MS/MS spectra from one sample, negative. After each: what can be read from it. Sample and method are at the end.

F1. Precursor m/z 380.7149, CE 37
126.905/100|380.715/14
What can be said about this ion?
Reads as inorganic or metal-containing ion. Estimated probability 0.65. Elutes at 1.8 min.

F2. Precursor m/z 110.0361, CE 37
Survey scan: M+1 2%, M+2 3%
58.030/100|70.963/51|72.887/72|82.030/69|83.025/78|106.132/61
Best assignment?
Ion C4H4N3O-, likely [M-H]- of C4H5N3O; structure open. Elutes at 1.9 min.

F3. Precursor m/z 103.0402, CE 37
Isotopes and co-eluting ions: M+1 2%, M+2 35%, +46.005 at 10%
50.030/7|56.249/7|56.544/8|59.014/100 (C2H3O2- (C2H4O lost))|61.781/9|65.220/7|69.912/8
Annotation?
Composition C4H7O3-; not identified further. Estimated probability 1.00. Elutes at 1.9 min.

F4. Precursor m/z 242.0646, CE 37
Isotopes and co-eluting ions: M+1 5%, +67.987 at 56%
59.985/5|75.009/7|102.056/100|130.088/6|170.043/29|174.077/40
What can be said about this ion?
No annotation. Elutes at 2.0 min.

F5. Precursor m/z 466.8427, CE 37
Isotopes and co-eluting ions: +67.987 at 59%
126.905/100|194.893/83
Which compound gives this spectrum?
Reads as inorganic or metal-containing ion. Estimated probability 0.80. Elutes at 2.1 min.

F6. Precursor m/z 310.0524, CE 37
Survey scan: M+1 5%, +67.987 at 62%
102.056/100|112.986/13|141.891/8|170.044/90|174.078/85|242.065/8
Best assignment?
Tentative formulas, best first: C8H12N3O10-, score 0.52. Top candidate: [M-H]- of C8H13N3O10. Assuming C8H12N3O10-: assigned ions: 174.078 C7H12NO4-, 102.056 C4H8NO2-. Elutes at 2.1 min.

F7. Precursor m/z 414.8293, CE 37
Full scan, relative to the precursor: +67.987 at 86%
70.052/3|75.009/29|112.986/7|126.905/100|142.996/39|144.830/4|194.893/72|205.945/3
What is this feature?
Reads as inorganic or metal-containing ion. Estimated probability 0.65. Elutes at 2.2 min.

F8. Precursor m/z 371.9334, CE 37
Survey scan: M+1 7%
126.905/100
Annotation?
Reads as inorganic or metal-containing ion. Estimated probability 0.65. Elutes at 2.2 min.

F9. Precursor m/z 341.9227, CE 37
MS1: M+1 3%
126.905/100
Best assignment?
Reads as inorganic or metal-containing ion. Estimated probability 0.65. Elutes at 2.3 min.

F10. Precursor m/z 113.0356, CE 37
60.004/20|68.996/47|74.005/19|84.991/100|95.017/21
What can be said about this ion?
Best ion formula, uncertain: C4H5N2O2-. Much of the strong signal is not assigned to this ion. The spectrum may be mixed. Elutes at 2.3 min.

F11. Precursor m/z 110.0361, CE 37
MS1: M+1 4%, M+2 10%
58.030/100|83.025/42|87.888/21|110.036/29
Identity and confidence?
Ion C4H4N3O-, likely [M-H]- of C4H5N3O; structure open. Elutes at 2.3 min.

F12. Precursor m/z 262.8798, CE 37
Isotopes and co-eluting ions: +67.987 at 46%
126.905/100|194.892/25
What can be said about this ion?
Reads as inorganic or metal-containing ion. Estimated probability 0.65. Elutes at 2.4 min.

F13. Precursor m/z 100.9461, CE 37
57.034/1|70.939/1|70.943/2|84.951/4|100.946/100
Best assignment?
Reads as inorganic or metal-containing ion. Estimated probability 0.65. Elutes at 2.4 min.

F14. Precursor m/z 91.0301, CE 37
50.003/14 (C3N- (C2H3N lost))|60.123/6|67.993/6|91.030/100 (C5H3N2- precursor)
Annotation?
Ion C5H3N2-, likely [M-H]- of C5H4N2; structure open. Estimated probability 0.89. The spectrum may be mixed. Elutes at 2.5 min.

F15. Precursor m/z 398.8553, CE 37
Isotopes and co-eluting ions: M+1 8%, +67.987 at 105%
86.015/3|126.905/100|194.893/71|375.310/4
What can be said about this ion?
Reads as inorganic or metal-containing ion. Estimated probability 0.65. Elutes at 2.5 min.

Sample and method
Species: Mus musculus
Acquired on: Thermo Q Exactive Plus Orbitrap
Study design: Primary hepatocytes from GLS2 knockout and wild-type mice were compared after a glutamine-free period and 60 min of glutamine resupply. The aim was to find metabolite features altered by GLS2 loss and to test a retention time prediction model for identifying them.
Preparation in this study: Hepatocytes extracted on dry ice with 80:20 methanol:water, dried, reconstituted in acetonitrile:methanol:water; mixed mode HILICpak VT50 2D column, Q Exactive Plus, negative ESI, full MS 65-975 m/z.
This injection: treatment: 5 mM glutamine resupply after glutamine-free medium; time: 60 min after glutamine; genotype: GLS2 knockout; material: primary hepatocytes
Title: GLS2KO vs WT mouse hepatocytes
